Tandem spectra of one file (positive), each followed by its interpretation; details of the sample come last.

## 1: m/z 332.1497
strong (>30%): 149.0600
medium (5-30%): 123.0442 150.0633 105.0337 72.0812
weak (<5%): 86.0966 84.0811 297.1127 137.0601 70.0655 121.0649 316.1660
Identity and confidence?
Likely Diethylene glycol dibenzoate, O=C(OCCOCCOC(=O)c1ccccc1)c1ccccc1 or a close isomer (C18H18O5, [M+NH4]+). Class: Benzene and substituted derivatives. Retention 137 s.
Fragment ions: m/z 105.0337 C7H5O+; m/z 123.0442 C7H7O2+; m/z 149.0600 C9H9O2+
Structure candidates for C18H18O5 [M+NH4]+, most likely first: Diethylene glycol dibenzoate, O=C(OCCOCCOC(=O)c1ccccc1)c1ccccc1 47%; other 53%

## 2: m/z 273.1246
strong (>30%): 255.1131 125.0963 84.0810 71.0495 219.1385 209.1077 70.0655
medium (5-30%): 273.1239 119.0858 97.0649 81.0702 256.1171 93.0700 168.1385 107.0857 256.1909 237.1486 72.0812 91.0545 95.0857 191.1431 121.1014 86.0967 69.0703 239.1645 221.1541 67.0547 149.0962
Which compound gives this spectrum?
C15H17N2O3+; most likely C15H16N2O3 as [M+H]+. No structure assigned. Retention 137 s.
Fragment ions: m/z 67.0547 C5H7+; m/z 69.0703 C5H9+; m/z 70.0655 C4H8N+; m/z 71.0495 C4H7O+; m/z 72.0812 C4H10N+; m/z 81.0702 C6H9+; m/z 84.0810 C5H10N+; m/z 86.0967 C5H12N+; m/z 91.0545 C7H7+; m/z 93.0700 C7H9+; m/z 95.0857 C7H11+; m/z 97.0649 C6H9O+; m/z 107.0857 C8H11+; m/z 119.0858 C9H11+; m/z 125.0963 C8H13O+; m/z 149.0962 C10H13O+; m/z 209.1077 C14H13N2+; m/z 255.1131 C15H15N2O2+; m/z 273.1239 C15H17N2O3+ precursor

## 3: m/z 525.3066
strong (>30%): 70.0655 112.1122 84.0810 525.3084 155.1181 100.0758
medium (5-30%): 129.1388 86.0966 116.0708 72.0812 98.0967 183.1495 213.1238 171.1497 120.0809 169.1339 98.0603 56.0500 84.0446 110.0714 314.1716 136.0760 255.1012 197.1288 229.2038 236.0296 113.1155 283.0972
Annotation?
C29H41N4O5+; most likely C29H40N4O5 as [M+H]+. No structure assigned. This scan alone may not settle the call. Retention 138 s.
Fragment ions: m/z 56.0500 C3H6N+; m/z 70.0655 C4H8N+; m/z 72.0812 C4H10N+; m/z 84.0446 C4H6NO+; m/z 84.0810 C5H10N+; m/z 86.0966 C5H12N+; m/z 98.0603 C5H8NO+; m/z 98.0967 C6H12N+; m/z 100.0758 C5H10NO+; m/z 110.0714 C5H8N3+; m/z 112.1122 C7H14N+; m/z 116.0708 C5H10NO2+; m/z 120.0809 C8H10N+; m/z 129.1388 C7H17N2+; m/z 136.0760 C8H10NO+; m/z 155.1181 C8H15N2O+; m/z 169.1339 C9H17N2O+; m/z 171.1497 C9H19N2O+; m/z 183.1495 C10H19N2O+; m/z 197.1288 C10H17N2O2+; m/z 213.1238 C10H17N2O3+; m/z 236.0296 C9H6N3O5+; m/z 255.1012 C16H15O3+; m/z 283.0972 C17H15O4+; m/z 314.1716 C14H24N3O5+; m/z 525.3084 C29H41N4O5+ precursor
Structure candidates for C29H40N4O5 [M+H]+, most likely first: COc1cc(C=CC(=O)N(CCCNCCCCNCCCN)C(=O)C=Cc2ccc(O)cc2)ccc1O 12%; COc1cc(C=CC(=O)N2CCCCNCCCNC(c3ccc(O)cc3)CC(=O)NCCC2)ccc1O (in silico) 6%; other 82%

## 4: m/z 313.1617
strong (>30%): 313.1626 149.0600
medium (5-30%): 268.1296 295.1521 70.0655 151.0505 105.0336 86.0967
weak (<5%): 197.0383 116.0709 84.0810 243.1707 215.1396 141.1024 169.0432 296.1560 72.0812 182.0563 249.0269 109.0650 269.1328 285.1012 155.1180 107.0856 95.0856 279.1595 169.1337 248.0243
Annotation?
Neutral losses: H2O to 295.1521. Tentative formulas, best first: C12H21N6O4+ (score 0.59, explains 79%). Top candidate: [M+H]+ of C12H20N6O4. Under C12H21N6O4+: fragments: 295.1521 C12H19N6O3+, 215.1396 C10H19N2O3+, 182.0563 C7H8N3O3+, 151.0505 C7H7N2O2+, 141.1024 C7H13N2O+, 116.0709 C5H10NO2+, 105.0336 C7H5O+, 86.0967 C5H12N+, 84.0810 C5H10N+, 72.0812 C4H10N+, 70.0655 C4H8N+. Retention 138 s.

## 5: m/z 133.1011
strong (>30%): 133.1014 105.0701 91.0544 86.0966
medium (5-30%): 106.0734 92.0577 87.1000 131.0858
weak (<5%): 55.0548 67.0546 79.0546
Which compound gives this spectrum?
Neutral losses: C2H4 to 105.0701, C3H6 to 91.0544. Fragments with one fitting formula: 131.0858 C10H11+, 105.0701 C8H9+, 91.0544 C7H7+, 55.0548 C4H7+. Often a marker: 91.0544 (benzyl or tropylium); isomers are possible. Retention 138 s.

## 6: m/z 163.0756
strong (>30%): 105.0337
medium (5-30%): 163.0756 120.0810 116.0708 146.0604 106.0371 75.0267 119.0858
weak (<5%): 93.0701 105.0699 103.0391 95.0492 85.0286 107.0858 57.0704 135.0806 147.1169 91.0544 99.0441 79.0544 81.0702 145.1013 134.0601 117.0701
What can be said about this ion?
Tentative formulas, best first: C10H11O2+ (score 0.74, explains 65%). Under C10H11O2+: peaks explained: 119.0858 C9H11+, 105.0699 C8H9+, 105.0337 C7H5O+, 93.0701 C7H9+. Retention 139 s.

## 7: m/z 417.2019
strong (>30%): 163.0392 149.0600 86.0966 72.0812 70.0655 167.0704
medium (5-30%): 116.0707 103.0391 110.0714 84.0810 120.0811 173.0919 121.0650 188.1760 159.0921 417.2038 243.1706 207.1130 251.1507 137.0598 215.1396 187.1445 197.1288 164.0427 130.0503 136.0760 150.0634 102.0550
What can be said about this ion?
Ion formula probably C22H29N2O6+. This scan alone may not settle the call. Retention 139 s.
Fragment ions: m/z 70.0655 C4H8N+; m/z 72.0812 C4H10N+; m/z 84.0810 C5H10N+; m/z 86.0966 C5H12N+; m/z 102.0550 C4H8NO2+; m/z 103.0391 C4H7O3+; m/z 116.0707 C5H10NO2+; m/z 120.0811 C8H10N+; m/z 121.0650 C8H9O+; m/z 130.0503 C5H8NO3+; m/z 136.0760 C8H10NO+; m/z 137.0598 C8H9O2+; m/z 149.0600 C9H9O2+; m/z 159.0921 C10H11N2+; m/z 163.0392 C9H7O3+; m/z 167.0704 C9H11O3+; m/z 173.0919 C7H13N2O3+; m/z 187.1445 C9H19N2O2+; m/z 197.1288 C10H17N2O2+; m/z 207.1130 C11H15N2O2+; m/z 215.1396 C10H19N2O3+; m/z 243.1706 C12H23N2O3+; m/z 417.2038 C22H29N2O6+ precursor
Structure candidates for C22H28N2O6 [M+H]+, most likely first: O=C(CCc1ccc(O)c(O)c1)NCCCCNC(=O)CCc1ccc(O)c(O)c1 (in silico) 12%; O=C(CCc1ccc(O)cc1O)NCCCCNC(=O)CCc1ccc(O)cc1O 3%; other 85%

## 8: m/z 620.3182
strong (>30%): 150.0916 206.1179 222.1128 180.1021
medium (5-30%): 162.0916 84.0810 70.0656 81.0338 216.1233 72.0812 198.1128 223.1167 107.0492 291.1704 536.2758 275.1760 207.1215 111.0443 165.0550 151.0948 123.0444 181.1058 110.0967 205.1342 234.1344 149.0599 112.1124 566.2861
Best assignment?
Fragments with one fitting formula: 150.0916 C9H12NO+, 123.0444 C7H7O2+, 112.1124 C7H14N+, 111.0443 C6H7O2+, 110.0967 C7H12N+, 107.0492 C7H7O+, 84.0810 C5H10N+, 81.0338 C5H5O+, 72.0812 C4H10N+, 70.0656 C4H8N+. Often a marker: 84.0810 (lysine or pipecolate immonium), 70.0656 (proline immonium); isomers are possible. Tentative formulas, best first: C31H46N3O10+ (score 0.26, explains 97%). Retention 139 s.

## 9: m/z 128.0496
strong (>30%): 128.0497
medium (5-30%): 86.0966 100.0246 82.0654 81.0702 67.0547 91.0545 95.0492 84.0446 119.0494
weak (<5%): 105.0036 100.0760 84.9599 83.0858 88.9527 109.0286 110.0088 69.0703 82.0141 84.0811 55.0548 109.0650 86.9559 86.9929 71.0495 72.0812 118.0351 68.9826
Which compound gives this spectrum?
Ion formula probably C9H6N+. This ion alone may not settle the call. Retention 140 s.

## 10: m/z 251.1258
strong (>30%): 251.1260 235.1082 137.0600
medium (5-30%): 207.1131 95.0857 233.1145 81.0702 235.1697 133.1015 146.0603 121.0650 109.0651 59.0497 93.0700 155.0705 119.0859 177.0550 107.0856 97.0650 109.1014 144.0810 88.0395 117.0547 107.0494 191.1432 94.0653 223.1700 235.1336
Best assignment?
Neutral losses: H2O to 233.1145. Fragments with one fitting formula: 155.0705 C8H11O3+, 144.0810 C10H10N+, 117.0547 C5H9O3+, 109.1014 C8H13+, 109.0651 C7H9O+, 107.0856 C8H11+, 97.0650 C6H9O+, 95.0857 C7H11+, 94.0653 C6H8N+, 93.0700 C7H9+, 88.0395 C3H6NO2+, 81.0702 C6H9+, 59.0497 C3H7O+. Retention 141 s.

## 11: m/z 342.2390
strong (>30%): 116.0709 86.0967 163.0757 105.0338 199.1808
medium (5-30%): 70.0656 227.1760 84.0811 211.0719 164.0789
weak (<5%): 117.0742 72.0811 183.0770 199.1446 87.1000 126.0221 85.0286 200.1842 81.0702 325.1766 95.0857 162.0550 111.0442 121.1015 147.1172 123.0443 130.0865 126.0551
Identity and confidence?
[M+H]+ of C17H31N3O4; a weak lead is Ile-Ile-Pro, CCC(C)C(N)C(=O)NC(C(=O)N1CCCC1C(=O)O)C(C)CC or something close to it. Retention 142 s.
Fragment ions: m/z 70.0656 C4H8N+; m/z 72.0811 C4H10N+; m/z 84.0811 C5H10N+; m/z 85.0286 C4H5O2+; m/z 86.0967 C5H12N+; m/z 105.0338 C7H5O+; m/z 116.0709 C5H10NO2+; m/z 163.0757 C10H11O2+; m/z 183.0770 C8H11N2O3+; m/z 199.1446 C10H19N2O2+; m/z 199.1808 C11H23N2O+; m/z 227.1760 C12H23N2O2+
Structure candidates for C17H31N3O4 [M+H]+, most likely first: Ile-Ile-Pro, CCC(C)C(N)C(=O)NC(C(=O)N1CCCC1C(=O)O)C(C)CC 6%; Ile-Leu-Pro, CCC(C)C(N)C(=O)NC(CC(C)C)C(=O)N1CCCC1C(=O)O 4%; other 90%

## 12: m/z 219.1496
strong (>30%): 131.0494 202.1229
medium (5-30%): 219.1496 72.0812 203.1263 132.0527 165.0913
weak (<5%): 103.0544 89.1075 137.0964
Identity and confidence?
Tentatively Cinnamoyl putrescin, NCCCCNC(=O)C=Cc1ccccc1 (C13H18N2O, [M+H]+). Class: Cinnamic acids and derivatives. Retention 142 s.
Fragment ions: m/z 72.0812 C4H10N+; m/z 131.0494 C9H7O+; m/z 202.1229 C13H16NO+; m/z 219.1496 C13H19N2O+ precursor
Structure candidates for C13H18N2O [M+H]+, most likely first: Cinnamoyl putrescin, NCCCCNC(=O)C=Cc1ccccc1 67%; other 33%

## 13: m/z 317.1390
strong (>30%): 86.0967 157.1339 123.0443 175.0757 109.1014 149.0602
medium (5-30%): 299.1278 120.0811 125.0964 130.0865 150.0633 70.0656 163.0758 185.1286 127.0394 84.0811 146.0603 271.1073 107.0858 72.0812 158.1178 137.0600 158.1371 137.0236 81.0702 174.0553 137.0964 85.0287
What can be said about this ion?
Neutral losses: H2O to 299.1278. Fragments with one fitting formula: 158.1178 C8H16NO2+, 157.1339 C8H17N2O+, 137.0964 C9H13O+, 137.0600 C8H9O2+, 130.0865 C6H12NO2+, 127.0394 C6H7O3+, 125.0964 C8H13O+, 123.0443 C7H7O2+, 120.0811 C8H10N+, 109.1014 C8H13+, 107.0858 C8H11+, 86.0967 C5H12N+, 85.0287 C4H5O2+, 84.0811 C5H10N+, 81.0702 C6H9+, 72.0812 C4H10N+, 70.0656 C4H8N+. Often a marker: 120.0811 (phenylalanine immonium), 86.0967 (leucine or isoleucine immonium), 84.0811 (lysine or pipecolate immonium); isomers are possible. Retention 143 s.

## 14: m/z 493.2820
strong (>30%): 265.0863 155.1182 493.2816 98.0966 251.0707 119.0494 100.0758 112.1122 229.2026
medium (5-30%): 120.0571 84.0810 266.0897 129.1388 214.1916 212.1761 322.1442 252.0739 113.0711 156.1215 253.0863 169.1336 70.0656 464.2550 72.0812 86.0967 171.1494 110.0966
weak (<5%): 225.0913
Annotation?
[M+H]+ of C28H36N4O4; a weak lead is O=C1C2c3cc(ccc3OC2c2ccc(O)cc2)C2CC(O)=NCCCN1CCCCNCCCN2 or something close to it. Retention 144 s.
Fragment ions: m/z 70.0656 C4H8N+; m/z 72.0812 C4H10N+; m/z 84.0810 C5H10N+; m/z 86.0967 C5H12N+; m/z 98.0966 C6H12N+; m/z 100.0758 C5H10NO+; m/z 110.0966 C7H12N+; m/z 112.1122 C7H14N+; m/z 113.0711 C5H9N2O+; m/z 119.0494 C8H7O+; m/z 120.0571 C8H8O+•; m/z 129.1388 C7H17N2+; m/z 155.1182 C8H15N2O+; m/z 169.1336 C9H17N2O+; m/z 171.1494 C9H19N2O+; m/z 212.1761 C11H22N3O+; m/z 214.1916 C11H24N3O+; m/z 225.0913 C15H13O2+; m/z 229.2026 C11H25N4O+; m/z 251.0707 C16H11O3+; m/z 253.0863 C16H13O3+; m/z 265.0863 C17H13O3+; m/z 322.1442 C20H20NO3+; m/z 464.2550 C27H34N3O4+; m/z 493.2816 C28H37N4O4+ precursor
Structure candidates for C28H36N4O4 [M+H]+, most likely first: O=C1C2c3cc(ccc3OC2c2ccc(O)cc2)C2CC(O)=NCCCN1CCCCNCCCN2 35%; O=C1CC2NCCCNCCCCN(CCCN1)C(=O)C=Cc1ccc(O)c(c1)Oc1ccc2cc1 12%; O=C1CC2NCCCNCCCCN(CCCN1)C(=O)C1c3c(cccc32)OC1c1ccc(O)cc1 11%; O=C1CC2NCCCCNCCCN(CCCN1)C(=O)C1c3cc2ccc3OC1c1ccc(O)cc1 6%; other 36%

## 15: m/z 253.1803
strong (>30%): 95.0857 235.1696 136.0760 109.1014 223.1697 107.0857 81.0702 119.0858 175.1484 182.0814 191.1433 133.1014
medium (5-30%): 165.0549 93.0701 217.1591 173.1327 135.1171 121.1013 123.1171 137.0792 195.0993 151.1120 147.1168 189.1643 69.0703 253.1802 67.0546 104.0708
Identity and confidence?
C15H25O3+; most likely C15H24O3 as [M+H]+. No structure assigned. Retention 145 s.
Fragment ions: m/z 67.0546 C5H7+; m/z 69.0703 C5H9+; m/z 81.0702 C6H9+; m/z 93.0701 C7H9+; m/z 95.0857 C7H11+; m/z 107.0857 C8H11+; m/z 109.1014 C8H13+; m/z 119.0858 C9H11+; m/z 123.1171 C9H15+; m/z 133.1014 C10H13+; m/z 135.1171 C10H15+; m/z 147.1168 C11H15+; m/z 151.1120 C10H15O+; m/z 173.1327 C13H17+; m/z 175.1484 C13H19+; m/z 189.1643 C14H21+; m/z 191.1433 C13H19O+; m/z 217.1591 C15H21O+; m/z 223.1697 C14H23O2+; m/z 235.1696 C15H23O2+; m/z 253.1802 C15H25O3+ precursor

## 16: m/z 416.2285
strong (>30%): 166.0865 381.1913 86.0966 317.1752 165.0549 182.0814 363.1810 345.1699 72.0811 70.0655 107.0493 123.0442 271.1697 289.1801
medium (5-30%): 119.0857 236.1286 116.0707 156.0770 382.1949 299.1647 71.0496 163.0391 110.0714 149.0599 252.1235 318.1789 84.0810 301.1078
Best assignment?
Ion formula probably C20H34NO8+. Retention 145 s.
Fragment ions: m/z 71.0496 C4H7O+; m/z 107.0493 C7H7O+; m/z 119.0857 C9H11+; m/z 123.0442 C7H7O2+; m/z 149.0599 C9H9O2+; m/z 163.0391 C9H7O3+; m/z 165.0549 C9H9O3+; m/z 166.0865 C9H12NO2+; m/z 182.0814 C9H12NO3+; m/z 236.1286 C13H18NO3+; m/z 252.1235 C13H18NO4+; m/z 271.1697 C18H23O2+; m/z 289.1801 C18H25O3+; m/z 299.1647 C19H23O3+; m/z 317.1752 C19H25O4+; m/z 345.1699 C20H25O5+; m/z 363.1810 C20H27O6+; m/z 381.1913 C20H29O7+

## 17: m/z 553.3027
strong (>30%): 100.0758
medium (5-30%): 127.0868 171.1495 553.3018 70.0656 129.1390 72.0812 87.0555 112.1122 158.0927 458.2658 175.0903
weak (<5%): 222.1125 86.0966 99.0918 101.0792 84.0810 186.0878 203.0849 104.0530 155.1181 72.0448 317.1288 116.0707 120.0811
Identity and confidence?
Fragments with one fitting formula: 171.1495 C9H19N2O+, 158.0927 C6H12N3O2+, 129.1390 C7H17N2+, 127.0868 C6H11N2O+, 112.1122 C7H14N+, 100.0758 C5H10NO+, 87.0555 C3H7N2O+, 72.0812 C4H10N+, 70.0656 C4H8N+. Tentative formulas, best first: C30H41N4O6+ (score 0.16, explains 86%). Retention 146 s.

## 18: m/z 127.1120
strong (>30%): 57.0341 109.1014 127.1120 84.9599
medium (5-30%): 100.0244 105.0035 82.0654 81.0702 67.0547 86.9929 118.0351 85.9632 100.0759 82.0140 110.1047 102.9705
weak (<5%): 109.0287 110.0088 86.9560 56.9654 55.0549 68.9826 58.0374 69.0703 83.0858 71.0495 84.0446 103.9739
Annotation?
Composition C8H15O+; not identified further. This scan alone may not settle the call. Retention 146 s.
Fragment ions: m/z 55.0549 C4H7+; m/z 57.0341 C3H5O+; m/z 67.0547 C5H7+; m/z 81.0702 C6H9+; m/z 109.1014 C8H13+; m/z 127.1120 C8H15O+ precursor
Structure candidates for C8H14O [M+H]+, most likely first: sulcatone, CC(=O)CCC=C(C)C 29%; 5-Octen-2-one, CCC=CCCC(C)=O 5%; 5-Methyl-5-hepten-2-one, CC=C(C)CCC(C)=O 4%; other 62%

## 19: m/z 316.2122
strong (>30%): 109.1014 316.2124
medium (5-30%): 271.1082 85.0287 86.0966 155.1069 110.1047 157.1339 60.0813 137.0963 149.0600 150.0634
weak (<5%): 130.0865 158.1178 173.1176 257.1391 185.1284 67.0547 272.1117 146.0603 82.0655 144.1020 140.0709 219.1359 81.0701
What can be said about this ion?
Tentatively the lipid CAR 9:1;O (C16H29NO5, [M+H]+). Retention 146 s.
Fragment ions: m/z 60.0813 C3H10N+; m/z 85.0287 C4H5O2+; m/z 86.0966 C5H12N+; m/z 109.1014 C8H13+; m/z 130.0865 C6H12NO2+; m/z 137.0963 C9H13O+; m/z 149.0600 C9H9O2+; m/z 155.1069 C9H15O2+; m/z 158.1178 C8H16NO2+; m/z 173.1176 C9H17O3+; m/z 316.2124 C16H30NO5+ precursor

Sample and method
Species: Mus musculus
Mass spectrometer: Q Exactive
Sample: material: feces; method: C18 positive mode DDA Q Exactive
Project: Maternal Infant Mouse Antibiotics
